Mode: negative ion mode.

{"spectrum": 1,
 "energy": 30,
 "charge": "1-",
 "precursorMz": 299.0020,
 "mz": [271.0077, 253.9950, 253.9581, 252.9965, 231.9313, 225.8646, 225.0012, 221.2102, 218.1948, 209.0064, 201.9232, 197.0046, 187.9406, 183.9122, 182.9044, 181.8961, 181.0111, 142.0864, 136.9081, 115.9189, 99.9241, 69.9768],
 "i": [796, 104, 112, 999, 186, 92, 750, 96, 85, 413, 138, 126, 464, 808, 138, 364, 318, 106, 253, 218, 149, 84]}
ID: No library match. Formula: undetermined. Mass differences fit CO to 271.0077, CH2O2 to 252.9965, C2H2O3 to 225.0012. Eluted at 1957 s.

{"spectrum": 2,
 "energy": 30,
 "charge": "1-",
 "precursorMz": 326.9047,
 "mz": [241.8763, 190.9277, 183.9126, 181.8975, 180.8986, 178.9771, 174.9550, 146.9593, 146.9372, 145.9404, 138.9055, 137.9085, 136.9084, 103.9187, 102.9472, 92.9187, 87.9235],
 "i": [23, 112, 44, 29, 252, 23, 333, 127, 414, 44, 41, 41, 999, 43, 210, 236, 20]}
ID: Likely inorganic or metal-containing ion. Eluted at 1975 s.

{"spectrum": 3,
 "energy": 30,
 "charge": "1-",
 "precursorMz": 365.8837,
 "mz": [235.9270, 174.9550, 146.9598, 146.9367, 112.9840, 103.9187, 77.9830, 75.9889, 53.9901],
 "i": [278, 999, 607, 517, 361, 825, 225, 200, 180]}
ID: Likely inorganic or metal-containing ion. Eluted at 1986 s.

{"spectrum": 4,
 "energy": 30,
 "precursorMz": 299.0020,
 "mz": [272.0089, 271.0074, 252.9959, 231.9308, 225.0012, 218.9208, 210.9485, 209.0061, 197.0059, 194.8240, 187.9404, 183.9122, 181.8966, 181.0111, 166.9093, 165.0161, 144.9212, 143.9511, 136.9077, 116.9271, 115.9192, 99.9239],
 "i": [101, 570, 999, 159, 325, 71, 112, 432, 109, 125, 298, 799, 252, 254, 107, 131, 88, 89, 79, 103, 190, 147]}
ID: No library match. Formula: undetermined. Mass differences fit CO to 271.0074, C2H2O3 to 225.0012. Eluted at 1994 s.

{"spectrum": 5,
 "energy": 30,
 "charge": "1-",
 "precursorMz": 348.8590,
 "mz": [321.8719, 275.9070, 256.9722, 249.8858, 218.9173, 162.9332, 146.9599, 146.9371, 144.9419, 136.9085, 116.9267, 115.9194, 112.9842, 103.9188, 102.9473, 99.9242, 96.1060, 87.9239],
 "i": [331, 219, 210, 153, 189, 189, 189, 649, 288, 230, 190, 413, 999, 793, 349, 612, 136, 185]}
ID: Likely inorganic or metal-containing ion. Eluted at 1997 s.

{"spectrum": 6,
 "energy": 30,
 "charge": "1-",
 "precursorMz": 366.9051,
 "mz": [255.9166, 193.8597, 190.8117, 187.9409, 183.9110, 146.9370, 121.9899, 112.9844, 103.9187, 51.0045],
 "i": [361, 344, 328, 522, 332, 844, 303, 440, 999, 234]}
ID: Likely inorganic or metal-containing ion. Eluted at 1997 s.

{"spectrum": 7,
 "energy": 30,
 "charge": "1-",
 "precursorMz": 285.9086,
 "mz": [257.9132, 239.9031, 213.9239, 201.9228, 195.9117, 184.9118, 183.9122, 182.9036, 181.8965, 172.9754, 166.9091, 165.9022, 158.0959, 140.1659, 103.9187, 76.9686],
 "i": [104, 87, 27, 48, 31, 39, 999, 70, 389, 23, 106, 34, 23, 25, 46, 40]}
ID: Likely inorganic or metal-containing ion. Eluted at 1999 s.

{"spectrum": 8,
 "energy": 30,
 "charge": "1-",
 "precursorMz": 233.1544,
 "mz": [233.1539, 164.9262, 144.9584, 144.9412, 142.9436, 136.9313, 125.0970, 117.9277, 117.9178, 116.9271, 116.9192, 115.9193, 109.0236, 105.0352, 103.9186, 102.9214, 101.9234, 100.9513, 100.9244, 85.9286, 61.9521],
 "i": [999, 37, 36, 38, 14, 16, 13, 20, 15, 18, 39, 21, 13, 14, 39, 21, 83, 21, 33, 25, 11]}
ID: Likely inorganic or metal-containing ion. Eluted at 2002 s.

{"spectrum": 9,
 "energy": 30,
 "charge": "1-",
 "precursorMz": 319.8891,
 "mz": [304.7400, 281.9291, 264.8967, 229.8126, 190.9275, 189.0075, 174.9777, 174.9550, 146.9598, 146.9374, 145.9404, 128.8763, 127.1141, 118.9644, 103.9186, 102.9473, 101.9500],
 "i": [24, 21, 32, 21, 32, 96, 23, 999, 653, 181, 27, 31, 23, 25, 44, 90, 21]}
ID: Likely inorganic or metal-containing ion. Eluted at 2004 s.

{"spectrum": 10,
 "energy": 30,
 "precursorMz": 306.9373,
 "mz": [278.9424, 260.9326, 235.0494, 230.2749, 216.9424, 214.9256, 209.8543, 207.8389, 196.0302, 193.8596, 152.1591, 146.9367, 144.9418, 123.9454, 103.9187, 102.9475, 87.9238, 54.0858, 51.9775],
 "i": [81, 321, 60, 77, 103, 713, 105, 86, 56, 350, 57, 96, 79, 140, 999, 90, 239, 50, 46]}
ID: Likely inorganic or metal-containing ion. Eluted at 2010 s.

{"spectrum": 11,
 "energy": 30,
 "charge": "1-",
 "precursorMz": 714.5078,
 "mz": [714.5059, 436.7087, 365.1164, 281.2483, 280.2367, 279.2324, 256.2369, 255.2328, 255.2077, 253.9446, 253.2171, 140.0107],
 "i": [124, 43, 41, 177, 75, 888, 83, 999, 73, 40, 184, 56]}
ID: Ion formula C39H73NO8P-; adduct and structure open. This scan alone may not settle the call. Eluted at 2018 s.

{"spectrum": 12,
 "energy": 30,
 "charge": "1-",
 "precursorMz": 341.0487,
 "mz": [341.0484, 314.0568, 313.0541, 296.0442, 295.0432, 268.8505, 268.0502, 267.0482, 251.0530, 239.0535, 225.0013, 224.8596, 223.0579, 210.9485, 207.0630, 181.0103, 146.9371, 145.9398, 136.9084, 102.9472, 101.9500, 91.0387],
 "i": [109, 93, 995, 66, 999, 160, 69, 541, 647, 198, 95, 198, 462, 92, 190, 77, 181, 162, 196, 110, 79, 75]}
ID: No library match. Ranked ion formulas (unconfirmed): C10H17N2O7S2-, score 0.40. Mass differences fit CO to 313.0541, CH2O2 to 295.0432, C2H2O3 to 267.0482. Eluted at 2053 s.

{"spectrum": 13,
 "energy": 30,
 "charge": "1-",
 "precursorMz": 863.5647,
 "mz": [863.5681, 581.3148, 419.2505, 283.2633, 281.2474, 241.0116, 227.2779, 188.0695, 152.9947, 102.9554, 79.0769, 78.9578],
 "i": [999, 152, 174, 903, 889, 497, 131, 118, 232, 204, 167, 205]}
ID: Ion formula C45H84O13P-; adduct and structure open. This scan alone may not settle the call. Eluted at 2080 s.

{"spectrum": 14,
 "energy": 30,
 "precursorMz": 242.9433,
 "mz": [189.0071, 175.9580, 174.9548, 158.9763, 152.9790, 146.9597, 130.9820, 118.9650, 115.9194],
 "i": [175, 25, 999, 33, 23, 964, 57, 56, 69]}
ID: Likely inorganic or metal-containing ion. This scan alone may not settle the call. Eluted at 2088 s.

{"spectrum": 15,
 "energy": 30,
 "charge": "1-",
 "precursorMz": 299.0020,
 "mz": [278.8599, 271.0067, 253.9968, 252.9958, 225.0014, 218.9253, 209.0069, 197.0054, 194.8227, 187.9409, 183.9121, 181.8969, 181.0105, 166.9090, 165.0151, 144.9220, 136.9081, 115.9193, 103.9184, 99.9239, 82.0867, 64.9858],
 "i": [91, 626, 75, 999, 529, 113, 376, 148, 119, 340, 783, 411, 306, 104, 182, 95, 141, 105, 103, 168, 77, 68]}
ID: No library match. Formula: undetermined. Mass differences fit CO to 271.0067, C2H2O3 to 225.0014. Eluted at 2092 s.

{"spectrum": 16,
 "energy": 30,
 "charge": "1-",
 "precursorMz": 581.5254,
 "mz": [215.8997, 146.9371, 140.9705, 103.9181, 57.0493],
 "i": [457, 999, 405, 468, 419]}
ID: Likely inorganic or metal-containing ion. Eluted at 2138 s.

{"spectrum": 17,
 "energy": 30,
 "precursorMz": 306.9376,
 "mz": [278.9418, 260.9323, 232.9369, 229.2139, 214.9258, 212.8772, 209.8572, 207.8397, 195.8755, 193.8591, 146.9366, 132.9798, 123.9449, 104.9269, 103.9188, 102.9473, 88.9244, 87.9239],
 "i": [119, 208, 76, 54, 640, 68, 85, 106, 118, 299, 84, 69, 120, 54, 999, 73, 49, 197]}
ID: Likely inorganic or metal-containing ion. Eluted at 2161 s.

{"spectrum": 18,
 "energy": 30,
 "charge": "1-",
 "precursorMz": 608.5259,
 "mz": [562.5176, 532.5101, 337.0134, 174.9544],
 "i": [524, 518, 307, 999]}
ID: Tentative composition C37H70NO5-. Some main peaks are unassigned, so the spectrum may be mixed. Eluted at 2168 s.

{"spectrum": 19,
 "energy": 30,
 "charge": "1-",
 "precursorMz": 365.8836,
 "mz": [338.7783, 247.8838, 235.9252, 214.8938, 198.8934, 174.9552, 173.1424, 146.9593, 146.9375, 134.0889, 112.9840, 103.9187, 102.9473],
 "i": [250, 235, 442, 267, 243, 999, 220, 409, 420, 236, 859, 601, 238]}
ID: Likely inorganic or metal-containing ion. Eluted at 2171 s.

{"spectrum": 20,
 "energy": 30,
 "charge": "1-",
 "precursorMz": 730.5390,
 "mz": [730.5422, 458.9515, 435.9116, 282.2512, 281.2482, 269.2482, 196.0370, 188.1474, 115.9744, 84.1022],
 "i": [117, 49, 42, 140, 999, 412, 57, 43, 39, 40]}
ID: Tentative composition C40H77NO8P-. This spectrum alone may not be enough to confirm it. Eluted at 2174 s.

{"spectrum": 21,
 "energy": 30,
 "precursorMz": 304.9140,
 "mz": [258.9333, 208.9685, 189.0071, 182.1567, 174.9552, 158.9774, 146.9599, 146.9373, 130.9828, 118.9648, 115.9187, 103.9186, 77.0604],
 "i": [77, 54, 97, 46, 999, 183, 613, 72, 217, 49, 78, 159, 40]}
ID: Likely inorganic or metal-containing ion. Eluted at 2181 s.

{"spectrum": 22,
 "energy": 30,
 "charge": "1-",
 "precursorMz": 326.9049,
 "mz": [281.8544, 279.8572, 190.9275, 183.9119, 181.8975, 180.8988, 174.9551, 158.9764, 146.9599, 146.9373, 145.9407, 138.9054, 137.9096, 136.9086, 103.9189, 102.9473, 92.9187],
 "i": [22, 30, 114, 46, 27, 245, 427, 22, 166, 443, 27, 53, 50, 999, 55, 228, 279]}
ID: Likely inorganic or metal-containing ion. Eluted at 2187 s.

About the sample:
Source given for the study: Reticulitermes speratus
Acquired on: Q Exactive
Run details: tissue: Secondary queen midgut content; sex: female; isolate: SQMC_MT552; organism: Reticulitermes speratus
